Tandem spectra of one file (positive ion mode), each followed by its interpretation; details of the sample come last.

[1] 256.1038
75.0448, 58 C3H7O2+ / 84.9603, 15 / 127.0614, 39 C4H7N4O+ / 141.0406, 59 C4H5N4O2+ / 153.0770, 26 C6H9N4O+ / 155.0564, 26 C5H7N4O2+ / 156.0770, 41 C6H10N3O2+ / 173.0670, 70 C5H9N4O3+ / 176.9385, 19 / 181.0587, 40 C6H7N5O2+• / 181.0729, 31 C7H9N4O2+ / 182.0675, 15 C6H8N5O2+ / 196.0827, 90 C7H10N5O2+ / 204.9331, 23 / 224.0776, 94 C8H10N5O3+ / 228.1093, 21 C8H14N5O3+ / 232.9279, 44 / 256.1040, 100 C9H14N5O4+ (precursor).
Assignment: C9H14N5O4+; most likely C9H13N5O4 as [M+H]+. No structure assigned. (p = 0.82). Elutes at 141 s.

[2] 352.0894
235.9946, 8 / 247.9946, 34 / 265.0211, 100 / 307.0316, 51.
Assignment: Neutral losses: C2H7N to 307.0316. Formula: undetermined. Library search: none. Elutes at 318 s.

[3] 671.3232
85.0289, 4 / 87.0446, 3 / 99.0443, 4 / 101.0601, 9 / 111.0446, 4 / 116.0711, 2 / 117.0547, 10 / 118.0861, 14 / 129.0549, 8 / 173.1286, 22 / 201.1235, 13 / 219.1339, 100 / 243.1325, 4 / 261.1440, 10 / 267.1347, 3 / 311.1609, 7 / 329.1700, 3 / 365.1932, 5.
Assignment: Small ions: 173.1286 C8H17N2O2+, 129.0549 C6H9O3+, 118.0861 C5H12NO2+, 117.0547 C5H9O3+, 101.0601 C5H9O2+. Tentative formulas, best first: C28H51N2O16+ (score 0.33, explains 94%). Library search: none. Elutes at 154 s.

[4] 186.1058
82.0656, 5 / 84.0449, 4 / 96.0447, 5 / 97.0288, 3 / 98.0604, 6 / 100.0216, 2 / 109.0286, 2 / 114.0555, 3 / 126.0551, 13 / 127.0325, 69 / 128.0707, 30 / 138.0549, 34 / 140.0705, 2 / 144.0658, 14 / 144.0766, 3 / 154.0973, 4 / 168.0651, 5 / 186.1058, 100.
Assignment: Ion formula probably C8H16N3S+. May be an in-source fragment. Elutes at 41 s.

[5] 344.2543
86.0970, 100 C5H12N+ / 132.1021, 4 / 185.1648, 93 C10H21N2O+ / 199.1808, 7 C11H23N2O+ / 213.1598, 34 C11H21N2O2+ / 245.1857, 14 C12H25N2O3+.
Assignment: [M+H]+ of C17H33N3O4; a weak lead is Val-Leu-Ile, CCC(C)C(NC(=O)C(CC(C)C)NC(=O)C(N)C(C)C)C(=O)O or something close to it. Class: Polypeptides. (p = 0.51). Elutes at 271 s.

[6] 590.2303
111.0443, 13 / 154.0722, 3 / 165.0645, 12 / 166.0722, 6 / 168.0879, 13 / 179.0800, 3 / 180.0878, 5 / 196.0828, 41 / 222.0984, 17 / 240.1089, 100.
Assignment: Small ions: 168.0879 C6H10N5O+, 166.0722 C6H8N5O+, 111.0443 C6H7O2+. Tentative formulas, best first: C23H36N5O13+ (score 0.37, explains 100%). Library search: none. Elutes at 141 s.

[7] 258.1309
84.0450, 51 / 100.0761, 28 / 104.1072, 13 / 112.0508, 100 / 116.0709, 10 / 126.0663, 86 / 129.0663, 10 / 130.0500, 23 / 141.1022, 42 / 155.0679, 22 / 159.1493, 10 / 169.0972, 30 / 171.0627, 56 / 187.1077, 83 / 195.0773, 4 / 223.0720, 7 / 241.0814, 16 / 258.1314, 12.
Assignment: Small ions: 141.1022 C7H13N2O+, 126.0663 C5H8N3O+, 116.0709 C5H10NO2+, 112.0508 C4H6N3O+, 104.1072 C5H14NO+, 100.0761 C5H10NO+. Formula: undetermined. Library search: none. Elutes at 52 s.

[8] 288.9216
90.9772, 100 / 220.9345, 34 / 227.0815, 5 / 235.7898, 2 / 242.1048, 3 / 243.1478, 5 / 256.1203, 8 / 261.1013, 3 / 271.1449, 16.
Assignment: Reads as inorganic or metal-containing ion. This scan alone may not settle the call. (p = 0.78). Elutes at 318 s.

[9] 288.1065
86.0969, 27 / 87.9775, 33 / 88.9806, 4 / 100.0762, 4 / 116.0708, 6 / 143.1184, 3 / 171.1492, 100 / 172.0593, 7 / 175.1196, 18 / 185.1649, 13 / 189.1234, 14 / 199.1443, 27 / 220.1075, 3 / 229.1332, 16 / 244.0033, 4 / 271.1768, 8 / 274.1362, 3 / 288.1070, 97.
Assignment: Composition C11H15N5NaO3+; not identified further. This ion alone may not settle the call. Elutes at 88 s.

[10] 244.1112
84.0813, 3 / 112.0507, 12 C4H6N3O+ / 126.0247, 11 C5H6N2S+• / 141.0480, 100 C6H9N2S+ / 200.1216, 36 C9H18N3S+ / 244.1117, 8 C10H18N3O2S+ (precursor).
Assignment: [M+H]+ of C10H17N3O2S, probably S-methyl-ergothioneine, CSc1ncc(CC(C(=O)[O-])[N+](C)(C)C)[nH]1. (p = 0.71). Elutes at 50 s.
Chance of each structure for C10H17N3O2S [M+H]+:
S-methyl-ergothioneine, CSc1ncc(CC(C(=O)[O-])[N+](C)(C)C)[nH]1: 0.71
none of these: 0.29

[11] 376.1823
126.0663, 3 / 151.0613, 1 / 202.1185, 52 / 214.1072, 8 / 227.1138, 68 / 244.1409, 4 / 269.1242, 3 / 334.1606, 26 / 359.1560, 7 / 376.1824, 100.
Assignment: Neutral losses: NH3 to 359.1560. Formula: undetermined. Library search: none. Elutes at 54 s.

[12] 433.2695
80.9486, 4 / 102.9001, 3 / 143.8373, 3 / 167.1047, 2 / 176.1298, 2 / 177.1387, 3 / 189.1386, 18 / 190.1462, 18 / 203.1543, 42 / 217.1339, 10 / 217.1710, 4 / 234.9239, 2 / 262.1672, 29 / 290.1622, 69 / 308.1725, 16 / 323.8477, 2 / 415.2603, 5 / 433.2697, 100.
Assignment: Tentative formulas, best first: C24H37N2O5+ (score 0.95, explains 71%). Top candidate: [M+H]+ of C24H36N2O5. Under C24H37N2O5+: main product ions: 415.2603 C24H35N2O4+, 217.1710 C14H21N2+, 217.1339 C13H17N2O+, 203.1543 C13H19N2+, 189.1386 C12H17N2+, 177.1387 C11H17N2+. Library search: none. Elutes at 318 s.

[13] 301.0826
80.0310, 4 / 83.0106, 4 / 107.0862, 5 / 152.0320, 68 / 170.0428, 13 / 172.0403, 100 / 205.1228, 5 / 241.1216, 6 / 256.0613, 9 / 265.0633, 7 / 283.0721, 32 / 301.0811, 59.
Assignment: Neutral losses: H2O to 283.0721, C5H7NO3 to 172.0403. Formula: undetermined. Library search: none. Elutes at 84 s.

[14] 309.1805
102.0554, 15 C4H8NO2+ / 103.0546, 7 C8H7+ / 105.0701, 14 C8H9+ / 120.0656, 5 C4H10NO3+ / 120.0802, 1 C8H10N+ / 131.0494, 7 C9H7O+ / 146.0444, 2 C5H8NO4+ / 158.0967, 2 C11H12N+ / 163.0726, 2 / 197.2154, 1 / 204.1017, 4 C12H14NO2+ / 208.0972, 3 C11H14NO3+ / 222.1128, 4 C12H16NO3+ / 232.0968, 3 C13H14NO3+ / 249.0608, 4 / 250.1071, 5 C13H16NO4+ / 265.1539, 2 / 309.1808, 100 C16H25N2O4+ (precursor).
Assignment: C16H25N2O4+; most likely C16H24N2O4 as [M+H]+. No structure assigned. (p = 0.71). Elutes at 160 s.

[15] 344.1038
257.0355, 100 C11H10N2NaO2S+ / 270.0669, 84 C12H13N3NaOS+ / 284.0830, 7 C13H15N3NaOS+ / 300.0788, 6 C13H15N3NaO2S+ / 300.1144, 14 C14H19N3NaOS+ / 344.1044, 20 C15H19N3NaO3S+ (precursor).
Assignment: Ion formula probably C15H19N3NaO3S+. This ion alone may not settle the call. (p = 0.75). Elutes at 86 s.

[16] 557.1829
159.0276, 21 C5H4N4NaO+ / 174.0386, 100 C5H5N5NaO+ / 273.0947, 3 / 275.0749, 5 / 290.0858, 52 / 305.1205, 8.
Assignment: Ion formula probably C20H26N10NaO8+. This ion alone may not settle the call. (p = 0.54). Elutes at 61 s.

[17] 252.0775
84.9597, 2 / 89.0237, 3 / 104.1074, 5 C5H14NO+ / 117.0550, 6 / 118.0862, 4 C5H12NO2+ / 130.8883, 3 / 136.0618, 89 / 149.0145, 80 C5H6N2NaS+ / 165.0093, 100 C5H6N2NaOS+ / 170.0752, 3 / 178.0409, 71 C6H9N3NaS+ / 192.0566, 25 C7H11N3NaS+ / 193.0042, 10 C6H6N2NaO2S+ / 193.0642, 9 / 208.0514, 5 C7H11N3NaOS+ / 208.0875, 41 C8H15N3NaS+ / 252.0776, 83 C9H15N3NaO2S+ (precursor).
Assignment: Tentatively Ergothioneine, C[N+](C)(C)C(Cc1cnc([S-])[nH]1)C(=O)O (C9H15N3O2S, [M+Na]+). Class: Carboxylic acids and derivatives. (p = 0.50). Elutes at 48 s.
Chance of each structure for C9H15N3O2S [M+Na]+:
Ergothioneine, C[N+](C)(C)C(Cc1cnc([S-])[nH]1)C(=O)O: 0.50
none of these: 0.50

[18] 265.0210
122.0713, 4 / 141.9787, 2 / 193.9845, 5 C7H4N3S2+ / 207.9998, 2 / 219.9998, 20 C9H6N3S2+ / 235.9946, 41 C9H6N3OS2+ / 247.9946, 100 C10H6N3OS2+ / 265.0211, 39 C10H9N4OS2+ (precursor).
Assignment: C10H9N4OS2+; most likely C10H8N4OS2 as [M+H]+. No structure assigned. (p = 0.71). Elutes at 320 s.

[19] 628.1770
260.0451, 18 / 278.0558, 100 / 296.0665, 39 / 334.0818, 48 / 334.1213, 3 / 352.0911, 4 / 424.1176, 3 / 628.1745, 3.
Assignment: Tentative formulas, best first: C29H30N3O13+ (score 0.30, explains 89%). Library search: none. Elutes at 140 s.

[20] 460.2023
85.0290, 3 / 87.0446, 19 C4H7O2+ / 97.0290, 17 C5H5O2+ / 99.0443, 5 C5H7O2+ / 111.0444, 100 C6H7O2+ / 141.0181, 3 / 153.0551, 6 C8H9O3+ / 155.0339, 47 C7H7O4+ / 171.0653, 3 / 187.0600, 3.
Assignment: Ion formula probably C17H34NO13+. (p = 0.69). Elutes at 148 s.

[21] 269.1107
80.9484, 16 / 110.0716, 15 / 121.1008, 5 C9H13+ / 135.1168, 5 C10H15+ / 136.0617, 7 / 136.0757, 25 C8H10NO+ / 137.0462, 18 / 140.0682, 57 C5H11NNaO2+ / 152.0319, 90 C5H7NNaO3+ / 165.0546, 23 C9H9O3+ / 170.0426, 11 C5H9NNaO4+ / 182.0812, 50 C9H12NO3+ / 219.2106, 7 / 223.1090, 18 / 224.0896, 12 C9H15NNaO4+ / 233.0898, 13 / 251.1007, 41 C10H16N2NaO4+ / 269.1110, 100 C10H18N2NaO5+ (precursor).
Assignment: C10H18N2NaO5+; most likely C10H18N2O5 as [M+Na]+. No structure assigned. Class: Carboxylic acids and derivatives. (p = 0.89). Elutes at 70 s.
Chance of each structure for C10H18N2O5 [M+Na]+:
gamma-glutamylvaline, CC(C)C(NC(=O)CCC(N)C(=O)O)C(=O)O: 0.08
CC(C)C(N)C(=O)OC(=O)CCC(N)C(=O)O: 0.07
none of these: 0.85

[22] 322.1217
87.0447, 6 C4H7O2+ / 125.0169, 50 C5H5N2S+ / 126.0248, 3 / 218.1394, 3 / 219.0586, 100 C11H11N2OS+ / 278.1320, 54 C14H20N3OS+ / 278.1626, 3 / 304.1751, 8 / 322.1237, 3 C15H20N3O3S+ (precursor).
Assignment: Ion formula probably C15H20N3O3S+. This scan alone may not settle the call. (p = 0.76). Elutes at 75 s.

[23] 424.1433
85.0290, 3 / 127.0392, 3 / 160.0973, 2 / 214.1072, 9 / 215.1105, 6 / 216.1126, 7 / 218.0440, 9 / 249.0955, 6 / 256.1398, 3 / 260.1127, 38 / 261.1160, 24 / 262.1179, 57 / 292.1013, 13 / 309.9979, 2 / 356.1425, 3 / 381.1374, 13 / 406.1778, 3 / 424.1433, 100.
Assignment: Neutral losses: HNCO to 381.1374, C5H8O4 to 292.1013. Small ions: 127.0392 C6H7O3+. Formula: undetermined. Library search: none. Elutes at 53 s.

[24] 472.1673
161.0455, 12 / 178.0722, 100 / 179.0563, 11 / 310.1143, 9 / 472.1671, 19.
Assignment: Small ions: 161.0455 C7H5N4O+. Tentative formulas, best first: C18H26N5O10+ (score 0.29, explains 95%). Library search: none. Elutes at 91 s.

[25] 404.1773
83.0610, 4 C4H7N2+ / 86.0354, 5 / 100.0760, 4 C5H10NO+ / 118.0865, 18 C5H12NO2+ / 159.1128, 32 C7H15N2O2+ / 187.1077, 7 C8H15N2O3+ / 227.1143, 7 C9H15N4O3+ / 230.1138, 10 C9H16N3O4+ / 250.1287, 6 C10H20NO6+ / 254.1243, 8 / 255.1083, 33 / 272.1351, 19 C10H18N5O4+ / 291.1550, 29 C12H23N2O6+ / 359.1559, 9 C14H23N4O7+ / 362.1566, 4 C14H24N3O8+ / 386.1667, 4 C15H24N5O7+ / 387.1511, 26 C15H23N4O8+ / 404.1775, 100 C15H26N5O8+ (precursor).
Assignment: Ion formula probably C15H26N5O8+. (p = 0.70). Elutes at 51 s.

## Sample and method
Source given for the study: environmental samples
Instrument: Q Exactive
Preparation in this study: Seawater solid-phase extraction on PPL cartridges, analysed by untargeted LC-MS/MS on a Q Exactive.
Material: coastal sea water DOM
Extract: PPL solid-phase extraction
Dataset: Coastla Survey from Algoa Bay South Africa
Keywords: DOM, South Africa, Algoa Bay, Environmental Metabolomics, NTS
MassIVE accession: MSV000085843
